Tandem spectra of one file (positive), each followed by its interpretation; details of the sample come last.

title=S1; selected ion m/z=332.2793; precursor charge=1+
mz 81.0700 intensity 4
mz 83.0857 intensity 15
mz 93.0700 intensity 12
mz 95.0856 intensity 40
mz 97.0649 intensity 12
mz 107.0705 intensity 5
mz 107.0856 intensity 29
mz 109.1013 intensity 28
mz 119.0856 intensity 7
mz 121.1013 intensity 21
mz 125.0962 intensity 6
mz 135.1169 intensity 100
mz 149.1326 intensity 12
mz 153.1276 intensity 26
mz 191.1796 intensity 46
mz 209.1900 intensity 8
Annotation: Small ions: 125.0962 C8H13O+, 121.1013 C9H13+, 119.0856 C9H11+, 109.1013 C8H13+, 107.0856 C8H11+, 97.0649 C6H9O+, 95.0856 C7H11+, 93.0700 C7H9+, 83.0857 C6H11+. Formula: undetermined. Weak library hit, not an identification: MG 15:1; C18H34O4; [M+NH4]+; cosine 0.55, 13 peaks. Retention 9.7 min.

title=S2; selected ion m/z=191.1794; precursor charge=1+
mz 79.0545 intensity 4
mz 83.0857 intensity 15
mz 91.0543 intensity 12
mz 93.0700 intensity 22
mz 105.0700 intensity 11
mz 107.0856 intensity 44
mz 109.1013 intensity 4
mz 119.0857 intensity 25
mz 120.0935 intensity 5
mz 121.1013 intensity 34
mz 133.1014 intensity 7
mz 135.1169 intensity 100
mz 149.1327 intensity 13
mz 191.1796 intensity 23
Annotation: Small ions: 149.1327 C11H17+, 135.1169 C10H15+, 121.1013 C9H13+, 119.0857 C9H11+, 107.0856 C8H11+, 105.0700 C8H9+, 93.0700 C7H9+, 91.0543 C7H7+, 83.0857 C6H11+. Formula: undetermined. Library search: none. Retention 9.6 min.

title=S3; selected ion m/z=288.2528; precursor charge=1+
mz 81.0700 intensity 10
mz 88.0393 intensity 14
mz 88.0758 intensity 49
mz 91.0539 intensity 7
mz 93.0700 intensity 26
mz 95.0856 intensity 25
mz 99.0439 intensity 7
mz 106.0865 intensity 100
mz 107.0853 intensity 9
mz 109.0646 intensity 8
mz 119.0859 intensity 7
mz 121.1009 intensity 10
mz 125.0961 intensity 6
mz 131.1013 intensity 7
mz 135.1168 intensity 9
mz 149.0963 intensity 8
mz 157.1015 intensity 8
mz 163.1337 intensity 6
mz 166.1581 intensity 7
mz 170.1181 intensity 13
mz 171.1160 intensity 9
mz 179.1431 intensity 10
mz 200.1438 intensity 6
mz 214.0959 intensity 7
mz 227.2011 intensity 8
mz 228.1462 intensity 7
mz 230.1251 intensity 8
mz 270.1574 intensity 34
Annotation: Small ions: 163.1337 C8H19O3+, 106.0865 C4H12NO2+, 88.0758 C4H10NO+, 88.0393 C3H6NO2+, 81.0700 C6H9+. Formula: undetermined. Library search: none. Retention 9.7 min.

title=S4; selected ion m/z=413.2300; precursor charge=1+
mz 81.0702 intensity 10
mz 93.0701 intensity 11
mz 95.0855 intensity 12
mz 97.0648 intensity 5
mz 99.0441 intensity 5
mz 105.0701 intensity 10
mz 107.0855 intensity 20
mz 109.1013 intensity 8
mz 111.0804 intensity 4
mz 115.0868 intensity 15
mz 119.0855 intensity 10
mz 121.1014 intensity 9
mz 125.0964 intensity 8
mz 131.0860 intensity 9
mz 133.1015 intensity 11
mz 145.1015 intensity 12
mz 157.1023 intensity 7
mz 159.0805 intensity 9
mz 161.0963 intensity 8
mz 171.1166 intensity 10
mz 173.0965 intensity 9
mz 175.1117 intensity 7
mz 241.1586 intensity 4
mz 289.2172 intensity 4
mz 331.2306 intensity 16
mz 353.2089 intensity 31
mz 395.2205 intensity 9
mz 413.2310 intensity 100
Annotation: Small ions: 171.1166 C13H15+, 131.0860 C10H11+, 125.0964 C8H13O+, 121.1014 C9H13+, 119.0855 C9H11+, 115.0868 C5H11N2O+, 111.0804 C7H11O+, 109.1013 C8H13+, 107.0855 C8H11+, 105.0701 C8H9+, 99.0441 C5H7O2+, 97.0648 C6H9O+, 95.0855 C7H11+, 93.0701 C7H9+, 81.0702 C6H9+. Formula: undetermined. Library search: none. Retention 9.7 min.

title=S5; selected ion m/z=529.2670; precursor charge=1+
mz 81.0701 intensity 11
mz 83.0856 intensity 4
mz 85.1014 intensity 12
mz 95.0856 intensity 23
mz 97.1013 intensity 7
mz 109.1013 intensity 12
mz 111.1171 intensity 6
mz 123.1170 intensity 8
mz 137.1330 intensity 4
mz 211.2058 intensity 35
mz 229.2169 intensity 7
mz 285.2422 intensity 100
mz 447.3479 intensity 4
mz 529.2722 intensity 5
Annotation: Small ions: 123.1170 C9H15+, 111.1171 C8H15+, 109.1013 C8H13+, 97.1013 C7H13+, 95.0856 C7H11+, 85.1014 C6H13+, 81.0701 C6H9+. Formula: undetermined. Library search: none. Retention 9.7 min.

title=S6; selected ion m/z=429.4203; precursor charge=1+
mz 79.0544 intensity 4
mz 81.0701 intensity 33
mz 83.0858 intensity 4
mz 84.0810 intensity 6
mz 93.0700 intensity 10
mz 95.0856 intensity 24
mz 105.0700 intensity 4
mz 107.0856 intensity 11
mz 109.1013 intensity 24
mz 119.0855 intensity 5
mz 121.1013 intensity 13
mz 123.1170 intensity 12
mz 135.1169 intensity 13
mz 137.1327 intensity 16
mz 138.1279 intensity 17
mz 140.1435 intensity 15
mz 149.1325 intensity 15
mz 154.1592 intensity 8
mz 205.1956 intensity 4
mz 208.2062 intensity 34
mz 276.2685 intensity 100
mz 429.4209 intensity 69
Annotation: Small ions: 154.1592 C10H20N+, 149.1325 C11H17+, 140.1435 C9H18N+, 138.1279 C9H16N+, 137.1327 C10H17+, 135.1169 C10H15+, 123.1170 C9H15+, 121.1013 C9H13+, 119.0855 C9H11+, 109.1013 C8H13+, 107.0856 C8H11+, 95.0856 C7H11+, 93.0700 C7H9+, 84.0810 C5H10N+, 81.0701 C6H9+. Formula: undetermined. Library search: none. Retention 9.7 min.

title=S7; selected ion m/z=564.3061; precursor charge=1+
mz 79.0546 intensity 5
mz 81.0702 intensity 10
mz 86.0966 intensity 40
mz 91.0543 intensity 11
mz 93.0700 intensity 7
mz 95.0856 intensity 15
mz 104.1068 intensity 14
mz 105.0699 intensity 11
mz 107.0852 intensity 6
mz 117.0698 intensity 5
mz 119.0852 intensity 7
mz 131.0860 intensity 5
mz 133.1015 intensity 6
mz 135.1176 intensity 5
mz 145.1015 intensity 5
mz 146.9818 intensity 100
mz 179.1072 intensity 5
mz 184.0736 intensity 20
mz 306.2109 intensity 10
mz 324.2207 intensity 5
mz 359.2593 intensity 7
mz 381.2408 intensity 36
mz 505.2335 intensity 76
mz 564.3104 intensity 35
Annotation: Small ions: 131.0860 C10H11+, 119.0852 C9H11+, 117.0698 C9H9+, 107.0852 C8H11+, 105.0699 C8H9+, 104.1068 C5H14NO+, 95.0856 C7H11+, 93.0700 C7H9+, 91.0543 C7H7+, 86.0966 C5H12N+, 81.0702 C6H9+. Formula: undetermined. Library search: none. Retention 9.7 min.

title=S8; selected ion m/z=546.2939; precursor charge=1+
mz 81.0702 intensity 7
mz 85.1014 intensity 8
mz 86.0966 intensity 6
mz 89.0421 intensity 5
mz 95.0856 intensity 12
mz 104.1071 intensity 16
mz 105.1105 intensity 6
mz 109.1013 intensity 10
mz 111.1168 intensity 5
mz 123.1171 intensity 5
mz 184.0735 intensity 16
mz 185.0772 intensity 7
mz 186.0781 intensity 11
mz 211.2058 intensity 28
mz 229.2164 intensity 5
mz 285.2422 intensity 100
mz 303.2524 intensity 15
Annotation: Small ions: 123.1171 C9H15+, 111.1168 C8H15+, 109.1013 C8H13+, 104.1071 C5H14NO+, 95.0856 C7H11+, 86.0966 C5H12N+, 85.1014 C6H13+, 81.0702 C6H9+. Often a marker: 104.1071 (choline); isomers are possible. Formula: undetermined. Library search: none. Retention 9.7 min.

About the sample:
Source given for the study: environmental samples
Acquired on: Q Exactive
Study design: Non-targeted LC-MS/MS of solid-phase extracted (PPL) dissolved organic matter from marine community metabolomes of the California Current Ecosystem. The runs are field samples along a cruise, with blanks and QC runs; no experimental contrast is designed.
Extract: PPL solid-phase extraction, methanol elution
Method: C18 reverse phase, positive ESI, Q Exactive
Latitude and longitude as deposited: 34.85 N, 121.43 W
Material: seawater dissolved organic matter
Study: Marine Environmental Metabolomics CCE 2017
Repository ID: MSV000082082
